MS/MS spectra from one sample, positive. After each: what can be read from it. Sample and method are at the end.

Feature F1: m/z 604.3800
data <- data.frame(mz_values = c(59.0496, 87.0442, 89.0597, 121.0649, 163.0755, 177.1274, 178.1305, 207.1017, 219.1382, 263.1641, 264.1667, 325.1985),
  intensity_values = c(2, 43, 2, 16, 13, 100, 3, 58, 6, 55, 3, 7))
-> Fragments with one fitting formula: 121.0649 C8H9O+, 87.0442 C4H7O2+. Tentative formulas, best first: C29H54N3O10+, score 0.16. It comes off at 8.4 min.

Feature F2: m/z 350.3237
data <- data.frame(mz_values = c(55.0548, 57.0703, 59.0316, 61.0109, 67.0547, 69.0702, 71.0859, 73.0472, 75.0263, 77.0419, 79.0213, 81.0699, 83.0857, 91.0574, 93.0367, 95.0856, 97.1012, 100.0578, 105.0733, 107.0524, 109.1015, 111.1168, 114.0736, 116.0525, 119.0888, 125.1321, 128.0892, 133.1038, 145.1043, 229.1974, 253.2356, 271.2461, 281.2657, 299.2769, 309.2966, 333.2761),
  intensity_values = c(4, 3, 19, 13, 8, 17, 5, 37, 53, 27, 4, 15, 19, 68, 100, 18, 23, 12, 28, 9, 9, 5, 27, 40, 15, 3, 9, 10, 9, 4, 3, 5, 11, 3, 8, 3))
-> Fragments with one fitting formula: 109.1015 C8H13+, 97.1012 C7H13+, 95.0856 C7H11+, 83.0857 C6H11+, 81.0699 C6H9+, 69.0702 C5H9+, 67.0547 C5H7+. It comes off at 8.4 min.

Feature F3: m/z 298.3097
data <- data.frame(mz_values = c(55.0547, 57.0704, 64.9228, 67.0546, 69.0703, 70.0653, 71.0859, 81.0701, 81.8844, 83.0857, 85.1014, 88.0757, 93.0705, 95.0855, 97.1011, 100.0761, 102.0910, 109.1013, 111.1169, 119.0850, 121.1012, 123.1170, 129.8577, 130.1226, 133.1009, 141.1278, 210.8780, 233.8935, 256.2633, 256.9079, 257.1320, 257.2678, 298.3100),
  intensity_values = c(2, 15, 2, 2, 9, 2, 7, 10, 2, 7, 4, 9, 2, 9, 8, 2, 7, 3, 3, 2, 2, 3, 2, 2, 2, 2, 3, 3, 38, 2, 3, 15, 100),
  ann = c("C4H7+", "C4H9+", NA, "C5H7+", "C5H9+", "C4H8N+", "C5H11+", "C6H9+", NA, "C6H11+", "C6H13+", "C4H10NO+", "C7H9+", "C7H11+", "C7H13+", "C5H10NO+ (C14H30 lost)", "C5H12NO+ (C14H28 lost)", "C8H13+ (C11H27NO lost)", "C8H15+ (C11H25NO lost)", NA, "C9H13+ (C10H27NO lost)", "C9H15+ (C10H25NO lost)", NA, "C7H16NO+ (C12H24 lost)", NA, "C9H17O+ (C10H23N lost)", NA, NA, "C16H34NO+ (C3H6 lost)", NA, NA, NA, "precursor"))
-> Best ion formula, uncertain: C19H40NO+. Estimated probability 0.55. It comes off at 8.4 min.

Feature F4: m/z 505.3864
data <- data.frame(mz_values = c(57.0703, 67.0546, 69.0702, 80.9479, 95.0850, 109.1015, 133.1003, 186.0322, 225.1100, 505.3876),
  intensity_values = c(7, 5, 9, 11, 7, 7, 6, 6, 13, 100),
  ann = c("C4H9+", "C5H7+", "C5H9+", NA, "C7H11+", "C8H13+", "C10H13+", NA, NA, "precursor"))
-> Best ion formula, uncertain: C31H53O5+. This scan alone may not settle the call. Estimated probability 0.64. It comes off at 8.4 min.

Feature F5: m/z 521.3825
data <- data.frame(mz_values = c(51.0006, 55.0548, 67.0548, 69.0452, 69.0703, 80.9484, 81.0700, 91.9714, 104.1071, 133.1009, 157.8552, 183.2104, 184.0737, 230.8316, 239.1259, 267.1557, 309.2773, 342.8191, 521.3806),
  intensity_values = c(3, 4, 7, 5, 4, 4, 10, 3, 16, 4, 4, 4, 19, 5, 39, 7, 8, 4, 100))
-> Fragments with one fitting formula: 133.1009 C10H13+, 104.1071 C5H14NO+, 81.0700 C6H9+, 69.0703 C5H9+, 69.0452 C3H5N2+, 67.0548 C5H7+, 55.0548 C4H7+. It comes off at 8.4 min.

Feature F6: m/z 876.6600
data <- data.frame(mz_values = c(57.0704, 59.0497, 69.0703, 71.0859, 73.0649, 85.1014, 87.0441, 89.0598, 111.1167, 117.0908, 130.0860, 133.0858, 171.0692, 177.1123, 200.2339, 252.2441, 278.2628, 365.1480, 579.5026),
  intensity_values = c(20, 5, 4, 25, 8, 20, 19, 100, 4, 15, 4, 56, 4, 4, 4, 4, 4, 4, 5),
  ann = c("C4H9+", "C3H7O+", NA, "C5H11+", "C4H9O+", "C6H13+", "C4H7O2+", "C4H9O2+", NA, "C6H13O2+", NA, "C6H13O3+", NA, "C8H17O4+", NA, NA, NA, NA, NA))
-> Tentatively CCCCCCCCCCCCCCCCOCCOCCOCCOCCOCCOCCOCCOCCOCCOCCOCCOCCOCCOCCO or a related isomer (C44H90O15, [M+NH4]+). Class: Organooxygen compounds. Estimated probability 0.59. It comes off at 8.4 min.
Ranked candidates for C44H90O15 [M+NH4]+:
  CCCCCCCCCCCCCCCCOCCOCCOCCOCCOCCOCCOCCOCCOCCOCCOCCOCCOCCOCCO (0.59)
  something else (0.41)

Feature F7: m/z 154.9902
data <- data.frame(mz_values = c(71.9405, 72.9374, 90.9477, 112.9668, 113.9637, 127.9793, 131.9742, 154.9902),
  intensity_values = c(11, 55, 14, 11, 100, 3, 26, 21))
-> Likely inorganic or metal-containing ion. Estimated probability 0.80. It comes off at 8.4 min.

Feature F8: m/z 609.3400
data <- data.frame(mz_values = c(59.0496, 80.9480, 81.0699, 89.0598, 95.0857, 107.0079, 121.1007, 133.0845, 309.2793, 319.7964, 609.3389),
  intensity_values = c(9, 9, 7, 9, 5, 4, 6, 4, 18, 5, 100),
  ann = c("C3H7O+", NA, "C6H9+", NA, "C7H11+", NA, "C9H13+", NA, "C20H37O2+", NA, "precursor"))
-> Best ion formula, uncertain: C34H50NaO8+. Estimated probability 0.65. It comes off at 8.4 min.

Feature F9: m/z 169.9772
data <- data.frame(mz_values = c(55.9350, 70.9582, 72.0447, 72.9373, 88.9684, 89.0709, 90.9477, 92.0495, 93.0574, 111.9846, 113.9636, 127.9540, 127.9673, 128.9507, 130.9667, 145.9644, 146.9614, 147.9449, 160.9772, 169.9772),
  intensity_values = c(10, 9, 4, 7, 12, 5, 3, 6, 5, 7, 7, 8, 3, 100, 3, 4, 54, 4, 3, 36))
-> Likely inorganic or metal-containing ion. Estimated probability 0.80. It comes off at 8.4 min.

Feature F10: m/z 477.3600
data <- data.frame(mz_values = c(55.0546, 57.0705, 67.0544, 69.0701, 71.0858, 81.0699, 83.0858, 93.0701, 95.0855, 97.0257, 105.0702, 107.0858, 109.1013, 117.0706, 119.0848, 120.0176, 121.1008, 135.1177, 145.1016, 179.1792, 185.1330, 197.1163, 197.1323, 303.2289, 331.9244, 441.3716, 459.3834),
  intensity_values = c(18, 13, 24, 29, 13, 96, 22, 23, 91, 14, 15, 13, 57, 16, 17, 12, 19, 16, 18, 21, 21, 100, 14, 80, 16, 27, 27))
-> Fragments with one fitting formula: 145.1016 C11H13+, 121.1008 C9H13+, 109.1013 C8H13+, 107.0858 C8H11+, 105.0702 C8H9+, 95.0855 C7H11+, 93.0701 C7H9+, 83.0858 C6H11+, 81.0699 C6H9+, 71.0858 C5H11+, 69.0701 C5H9+, 67.0544 C5H7+, 57.0705 C4H9+, 55.0546 C4H7+. It comes off at 8.4 min.

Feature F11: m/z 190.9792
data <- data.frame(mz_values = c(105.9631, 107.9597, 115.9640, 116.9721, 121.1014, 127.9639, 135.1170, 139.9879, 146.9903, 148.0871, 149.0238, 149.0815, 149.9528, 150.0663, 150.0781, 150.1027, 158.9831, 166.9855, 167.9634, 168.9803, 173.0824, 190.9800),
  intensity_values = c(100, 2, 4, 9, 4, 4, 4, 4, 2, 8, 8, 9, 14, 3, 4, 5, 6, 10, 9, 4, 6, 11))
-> Likely inorganic or metal-containing ion. This scan alone may not settle the call. Estimated probability 0.78. It comes off at 8.5 min.

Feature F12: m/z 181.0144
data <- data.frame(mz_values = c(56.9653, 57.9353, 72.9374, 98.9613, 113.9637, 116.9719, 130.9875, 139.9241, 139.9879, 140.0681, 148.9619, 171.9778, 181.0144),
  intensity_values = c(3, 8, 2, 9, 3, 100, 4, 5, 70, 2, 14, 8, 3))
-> Likely inorganic or metal-containing ion. Estimated probability 0.80. It comes off at 8.5 min.

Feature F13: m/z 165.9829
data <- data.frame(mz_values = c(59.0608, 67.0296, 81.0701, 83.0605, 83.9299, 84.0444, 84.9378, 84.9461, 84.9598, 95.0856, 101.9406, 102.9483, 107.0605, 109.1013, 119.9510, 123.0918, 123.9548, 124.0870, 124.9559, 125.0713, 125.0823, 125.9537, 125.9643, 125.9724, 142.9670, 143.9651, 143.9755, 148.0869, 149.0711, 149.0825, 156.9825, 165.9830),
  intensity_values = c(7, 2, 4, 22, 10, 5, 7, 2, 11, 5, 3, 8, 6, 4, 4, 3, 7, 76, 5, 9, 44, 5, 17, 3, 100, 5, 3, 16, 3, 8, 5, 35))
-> Not annotated. It comes off at 8.5 min.

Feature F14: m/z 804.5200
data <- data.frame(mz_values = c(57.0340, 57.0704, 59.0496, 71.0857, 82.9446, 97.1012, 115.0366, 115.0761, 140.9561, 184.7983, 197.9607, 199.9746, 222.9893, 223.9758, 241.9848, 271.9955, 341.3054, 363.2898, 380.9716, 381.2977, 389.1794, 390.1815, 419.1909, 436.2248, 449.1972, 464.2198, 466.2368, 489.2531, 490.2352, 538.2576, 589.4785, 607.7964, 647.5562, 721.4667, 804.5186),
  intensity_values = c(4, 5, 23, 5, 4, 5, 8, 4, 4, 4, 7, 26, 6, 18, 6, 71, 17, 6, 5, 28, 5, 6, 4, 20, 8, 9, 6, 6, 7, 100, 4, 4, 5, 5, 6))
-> Fragments with one fitting formula: 97.1012 C7H13+, 59.0496 C3H7O+. It comes off at 8.5 min.

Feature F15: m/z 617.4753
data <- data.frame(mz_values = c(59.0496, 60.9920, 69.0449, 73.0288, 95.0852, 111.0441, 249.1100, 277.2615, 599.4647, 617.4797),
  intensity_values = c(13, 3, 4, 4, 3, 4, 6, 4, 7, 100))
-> Mass differences fit H2O to 599.4647. Fragments with one fitting formula: 111.0441 C6H7O2+, 95.0852 C7H11+, 73.0288 C3H5O2+, 69.0449 C3H5N2+, 59.0496 C3H7O+. It comes off at 8.5 min.

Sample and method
Source: Mus musculus
MS platform: Q Exactive
Preparation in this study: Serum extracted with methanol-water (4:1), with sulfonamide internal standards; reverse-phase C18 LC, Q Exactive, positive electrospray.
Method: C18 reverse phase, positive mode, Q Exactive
Extract: methanol-water (4:1)
Material: serum
Strain: C57BL/6N
Data set: ONR Primary - plasma
Accession: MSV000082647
